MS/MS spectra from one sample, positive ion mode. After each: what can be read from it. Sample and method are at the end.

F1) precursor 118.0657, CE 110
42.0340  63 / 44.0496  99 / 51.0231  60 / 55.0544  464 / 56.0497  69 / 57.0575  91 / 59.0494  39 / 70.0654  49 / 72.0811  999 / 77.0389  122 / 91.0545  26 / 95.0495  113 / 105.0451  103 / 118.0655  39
Ion formula probably C8H8N+. Possibly formed in the source. Much of the strong signal is not assigned to this ion.

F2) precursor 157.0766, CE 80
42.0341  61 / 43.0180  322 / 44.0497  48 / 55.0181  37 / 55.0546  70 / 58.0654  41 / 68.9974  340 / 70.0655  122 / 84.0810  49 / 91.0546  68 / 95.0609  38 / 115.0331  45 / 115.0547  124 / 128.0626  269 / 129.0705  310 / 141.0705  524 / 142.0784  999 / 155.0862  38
Low-mass fragments fit 129.0705 C10H9+, 115.0547 C9H7+, 55.0546 C4H7+.

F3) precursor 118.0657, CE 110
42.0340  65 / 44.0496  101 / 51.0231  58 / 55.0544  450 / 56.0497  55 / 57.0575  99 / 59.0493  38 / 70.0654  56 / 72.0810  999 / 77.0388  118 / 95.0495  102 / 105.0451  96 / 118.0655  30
Ion formula C8H8N+; adduct and structure open. Possibly formed in the source. Much of the strong signal is not assigned to this ion.

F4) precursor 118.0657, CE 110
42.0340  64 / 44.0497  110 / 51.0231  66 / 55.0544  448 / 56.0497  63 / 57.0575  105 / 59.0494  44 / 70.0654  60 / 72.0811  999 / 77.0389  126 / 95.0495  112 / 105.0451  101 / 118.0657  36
Ion formula probably C8H8N+. Possibly formed in the source. Much of the strong signal is not assigned to this ion.

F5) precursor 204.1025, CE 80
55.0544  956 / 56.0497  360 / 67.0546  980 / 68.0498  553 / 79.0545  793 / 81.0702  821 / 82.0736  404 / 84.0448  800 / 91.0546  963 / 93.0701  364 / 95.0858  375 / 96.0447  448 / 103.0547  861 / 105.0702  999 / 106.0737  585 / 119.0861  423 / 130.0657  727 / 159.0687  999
Ion formula probably C12H14NO2+.
Peaks: m/z 159.0687 C10H9NO+•; m/z 130.0657 C9H8N+ (C3H6O2 lost); m/z 119.0861 C9H11+ (C3H3NO2 lost); m/z 105.0702 C8H9+ (C4H5NO2 lost); m/z 103.0547 C8H7+; m/z 96.0447 C5H6NO+; m/z 95.0858 C7H11+; m/z 93.0701 C7H9+; m/z 91.0546 C7H7+; m/z 84.0448 C4H6NO+; m/z 81.0702 C6H9+; m/z 79.0545 C6H7+; m/z 68.0498 C4H6N+; m/z 67.0546 C5H7+; m/z 56.0497 C3H6N+; m/z 55.0544 C4H7+

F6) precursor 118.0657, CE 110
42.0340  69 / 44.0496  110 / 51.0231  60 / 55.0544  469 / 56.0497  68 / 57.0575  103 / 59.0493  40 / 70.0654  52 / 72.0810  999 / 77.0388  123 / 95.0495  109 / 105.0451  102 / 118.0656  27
Ion formula probably C8H8N+. Possibly formed in the source. Much of the strong signal is not assigned to this ion.

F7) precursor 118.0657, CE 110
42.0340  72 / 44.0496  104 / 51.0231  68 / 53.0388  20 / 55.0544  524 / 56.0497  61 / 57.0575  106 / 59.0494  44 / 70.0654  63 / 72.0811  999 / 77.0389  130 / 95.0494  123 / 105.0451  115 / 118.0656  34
Ion formula C8H8N+; adduct and structure open. Possibly formed in the source. Much of the strong signal is not assigned to this ion.

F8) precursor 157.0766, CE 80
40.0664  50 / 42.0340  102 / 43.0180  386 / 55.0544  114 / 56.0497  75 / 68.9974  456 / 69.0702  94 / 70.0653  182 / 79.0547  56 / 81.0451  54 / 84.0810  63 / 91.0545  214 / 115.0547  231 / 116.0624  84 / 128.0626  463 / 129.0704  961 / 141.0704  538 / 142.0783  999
Low-mass fragments fit 129.0704 C10H9+, 115.0547 C9H7+, 79.0547 C6H7+, 69.0702 C5H9+, 55.0544 C4H7+.

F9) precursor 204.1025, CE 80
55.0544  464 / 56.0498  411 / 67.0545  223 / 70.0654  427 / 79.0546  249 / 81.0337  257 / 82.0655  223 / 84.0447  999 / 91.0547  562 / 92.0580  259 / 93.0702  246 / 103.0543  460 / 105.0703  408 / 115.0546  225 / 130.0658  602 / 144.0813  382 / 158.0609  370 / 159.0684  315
Ion formula probably C12H14NO2+.
Peaks: m/z 159.0684 C10H9NO+•; m/z 158.0609 C10H8NO+ (C2H6O lost); m/z 144.0813 C10H10N+ (C2H4O2 lost); m/z 130.0658 C9H8N+ (C3H6O2 lost); m/z 115.0546 C9H7+ (C3H7NO2 lost); m/z 105.0703 C8H9+ (C4H5NO2 lost); m/z 103.0543 C8H7+; m/z 93.0702 C7H9+; m/z 91.0547 C7H7+; m/z 84.0447 C4H6NO+; m/z 82.0655 C5H8N+; m/z 81.0337 C5H5O+; m/z 79.0546 C6H7+; m/z 70.0654 C4H8N+; m/z 67.0545 C5H7+; m/z 56.0498 C3H6N+; m/z 55.0544 C4H7+

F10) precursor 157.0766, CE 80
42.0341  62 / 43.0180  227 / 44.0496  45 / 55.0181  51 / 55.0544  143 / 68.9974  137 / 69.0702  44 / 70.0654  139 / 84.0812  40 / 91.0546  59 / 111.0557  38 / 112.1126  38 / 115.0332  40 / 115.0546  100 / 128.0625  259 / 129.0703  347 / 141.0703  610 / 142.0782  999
Low-mass fragments fit 129.0703 C10H9+, 115.0546 C9H7+, 55.0544 C4H7+.

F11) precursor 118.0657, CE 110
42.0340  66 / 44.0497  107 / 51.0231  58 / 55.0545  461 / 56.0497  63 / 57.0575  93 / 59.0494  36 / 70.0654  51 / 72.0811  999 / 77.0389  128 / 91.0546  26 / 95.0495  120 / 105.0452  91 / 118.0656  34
Ion formula probably C8H8N+. Possibly formed in the source. Much of the strong signal is not assigned to this ion.

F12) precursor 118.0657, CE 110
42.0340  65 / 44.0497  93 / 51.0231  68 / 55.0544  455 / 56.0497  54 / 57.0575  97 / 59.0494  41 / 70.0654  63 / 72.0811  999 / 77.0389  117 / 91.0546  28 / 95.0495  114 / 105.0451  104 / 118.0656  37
Ion formula probably C8H8N+. Possibly formed in the source. Much of the strong signal is not assigned to this ion.

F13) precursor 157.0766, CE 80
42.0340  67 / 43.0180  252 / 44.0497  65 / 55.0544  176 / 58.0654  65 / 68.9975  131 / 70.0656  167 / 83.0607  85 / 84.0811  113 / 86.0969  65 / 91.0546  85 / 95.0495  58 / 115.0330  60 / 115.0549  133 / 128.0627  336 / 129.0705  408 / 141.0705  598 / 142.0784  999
Low-mass fragments fit 129.0705 C10H9+, 115.0549 C9H7+, 55.0544 C4H7+.

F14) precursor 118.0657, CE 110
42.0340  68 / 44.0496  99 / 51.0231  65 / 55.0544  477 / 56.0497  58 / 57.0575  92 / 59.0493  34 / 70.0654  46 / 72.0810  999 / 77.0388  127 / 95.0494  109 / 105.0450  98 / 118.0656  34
Ion formula C8H8N+; adduct and structure open. Possibly formed in the source. Much of the strong signal is not assigned to this ion.

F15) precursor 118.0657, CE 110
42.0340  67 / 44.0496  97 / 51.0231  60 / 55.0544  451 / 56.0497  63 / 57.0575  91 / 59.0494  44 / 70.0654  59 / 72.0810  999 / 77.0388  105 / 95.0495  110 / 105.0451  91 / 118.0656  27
Ion formula C8H8N+; adduct and structure open. Possibly formed in the source. Much of the strong signal is not assigned to this ion.

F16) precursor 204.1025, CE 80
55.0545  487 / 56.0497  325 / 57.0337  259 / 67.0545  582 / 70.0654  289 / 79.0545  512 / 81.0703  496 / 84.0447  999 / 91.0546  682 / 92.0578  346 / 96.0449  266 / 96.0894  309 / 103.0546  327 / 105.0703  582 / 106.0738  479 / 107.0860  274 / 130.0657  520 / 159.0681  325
Ion formula C12H14NO2+; adduct and structure open. This scan alone may not settle the call.
Structure candidates for C12H15NO3 [M+H-H2O]+, most likely first: Carbofuran, CNC(=O)Oc1cccc2c1OC(C)(C)C2 (0.14); not listed (0.86)
Peaks: m/z 159.0681 C10H9NO+•; m/z 130.0657 C9H8N+ (C3H6O2 lost); m/z 107.0860 C8H11+ (C4H3NO2 lost); m/z 105.0703 C8H9+ (C4H5NO2 lost); m/z 103.0546 C8H7+; m/z 96.0449 C5H6NO+; m/z 91.0546 C7H7+; m/z 84.0447 C4H6NO+; m/z 81.0703 C6H9+; m/z 79.0545 C6H7+; m/z 70.0654 C4H8N+; m/z 67.0545 C5H7+; m/z 57.0337 C3H5O+; m/z 56.0497 C3H6N+; m/z 55.0545 C4H7+

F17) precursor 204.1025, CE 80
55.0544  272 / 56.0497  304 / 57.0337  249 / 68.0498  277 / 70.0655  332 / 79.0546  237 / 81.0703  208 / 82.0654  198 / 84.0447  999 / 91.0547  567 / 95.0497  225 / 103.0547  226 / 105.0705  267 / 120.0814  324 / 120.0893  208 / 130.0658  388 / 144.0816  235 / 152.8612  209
Ion formula probably C12H14NO2+.
Peaks: m/z 144.0816 C10H10N+ (C2H4O2 lost); m/z 130.0658 C9H8N+ (C3H6O2 lost); m/z 120.0814 C8H10N+ (C4H4O2 lost); m/z 105.0705 C8H9+ (C4H5NO2 lost); m/z 103.0547 C8H7+; m/z 95.0497 C6H7O+; m/z 91.0547 C7H7+; m/z 84.0447 C4H6NO+; m/z 82.0654 C5H8N+; m/z 81.0703 C6H9+; m/z 79.0546 C6H7+; m/z 70.0655 C4H8N+; m/z 68.0498 C4H6N+; m/z 57.0337 C3H5O+; m/z 56.0497 C3H6N+; m/z 55.0544 C4H7+

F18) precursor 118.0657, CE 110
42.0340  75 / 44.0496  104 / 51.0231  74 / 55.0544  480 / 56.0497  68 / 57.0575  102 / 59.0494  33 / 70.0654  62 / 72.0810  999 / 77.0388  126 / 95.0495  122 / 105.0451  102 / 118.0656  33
Ion formula probably C8H8N+. Possibly formed in the source. Much of the strong signal is not assigned to this ion.

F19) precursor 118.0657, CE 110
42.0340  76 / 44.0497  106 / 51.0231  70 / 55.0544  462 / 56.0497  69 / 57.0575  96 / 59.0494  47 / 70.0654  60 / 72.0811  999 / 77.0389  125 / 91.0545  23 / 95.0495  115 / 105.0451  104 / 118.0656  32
Ion formula probably C8H8N+. Possibly formed in the source. Much of the strong signal is not assigned to this ion.

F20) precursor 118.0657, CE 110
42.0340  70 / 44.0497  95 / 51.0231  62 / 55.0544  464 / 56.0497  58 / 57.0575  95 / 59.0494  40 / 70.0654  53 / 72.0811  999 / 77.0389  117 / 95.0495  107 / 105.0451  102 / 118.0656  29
Ion formula probably C8H8N+. Possibly formed in the source. Much of the strong signal is not assigned to this ion.

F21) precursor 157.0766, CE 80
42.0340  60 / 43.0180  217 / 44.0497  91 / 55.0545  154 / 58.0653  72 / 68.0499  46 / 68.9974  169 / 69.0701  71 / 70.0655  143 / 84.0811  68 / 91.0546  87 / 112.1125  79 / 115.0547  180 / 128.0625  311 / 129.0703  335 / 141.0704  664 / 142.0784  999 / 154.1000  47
Low-mass fragments fit 129.0703 C10H9+, 115.0547 C9H7+, 69.0701 C5H9+, 55.0545 C4H7+.

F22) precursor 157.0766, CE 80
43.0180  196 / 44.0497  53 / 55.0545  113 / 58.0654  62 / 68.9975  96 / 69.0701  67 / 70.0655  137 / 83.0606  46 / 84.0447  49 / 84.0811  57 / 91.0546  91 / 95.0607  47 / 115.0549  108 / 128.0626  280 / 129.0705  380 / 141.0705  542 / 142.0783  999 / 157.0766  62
Low-mass fragments fit 129.0705 C10H9+, 115.0549 C9H7+, 69.0701 C5H9+, 55.0545 C4H7+.

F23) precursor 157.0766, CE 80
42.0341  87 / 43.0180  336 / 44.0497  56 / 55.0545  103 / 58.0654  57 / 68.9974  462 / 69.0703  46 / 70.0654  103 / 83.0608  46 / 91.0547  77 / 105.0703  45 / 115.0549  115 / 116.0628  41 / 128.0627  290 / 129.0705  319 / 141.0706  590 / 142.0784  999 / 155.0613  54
Low-mass fragments fit 129.0705 C10H9+, 115.0549 C9H7+, 55.0545 C4H7+.

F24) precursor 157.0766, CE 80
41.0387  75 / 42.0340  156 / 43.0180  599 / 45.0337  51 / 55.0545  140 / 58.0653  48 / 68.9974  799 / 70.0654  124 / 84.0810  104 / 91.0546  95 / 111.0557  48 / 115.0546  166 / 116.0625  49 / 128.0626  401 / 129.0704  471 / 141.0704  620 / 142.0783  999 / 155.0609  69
Low-mass fragments fit 129.0704 C10H9+, 115.0546 C9H7+, 55.0545 C4H7+, 41.0387 C3H5+.

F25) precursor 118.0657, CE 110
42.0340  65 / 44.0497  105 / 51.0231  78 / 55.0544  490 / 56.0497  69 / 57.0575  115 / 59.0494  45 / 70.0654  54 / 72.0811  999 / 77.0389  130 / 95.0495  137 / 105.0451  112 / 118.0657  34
Ion formula C8H8N+; adduct and structure open. Possibly formed in the source. Much of the strong signal is not assigned to this ion.

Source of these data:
MS platform: Thermo Orbitrap Exploris 480
Extract: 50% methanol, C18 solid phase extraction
Material: feces
Clinical group: ME/CFS patient
Run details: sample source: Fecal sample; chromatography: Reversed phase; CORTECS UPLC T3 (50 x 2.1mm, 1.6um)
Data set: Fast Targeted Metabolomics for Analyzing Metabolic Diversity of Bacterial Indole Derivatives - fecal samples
